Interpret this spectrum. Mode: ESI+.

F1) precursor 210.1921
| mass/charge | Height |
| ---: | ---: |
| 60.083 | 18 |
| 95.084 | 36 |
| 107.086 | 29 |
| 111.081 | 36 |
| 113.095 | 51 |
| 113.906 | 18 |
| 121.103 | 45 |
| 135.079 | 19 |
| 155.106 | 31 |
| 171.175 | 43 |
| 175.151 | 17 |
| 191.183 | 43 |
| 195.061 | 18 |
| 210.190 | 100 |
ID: Unknown. Retention time: 8.0 min.

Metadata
Sample origin: Tunicata
Instrument: Bruker Maxis qTOF
Preparation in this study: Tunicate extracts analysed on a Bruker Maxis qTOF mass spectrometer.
Setting: South Africa marine collection
Material: tunicate extract
Method: Bruker Maxis qTOF
Title: South African Tunicate Collection
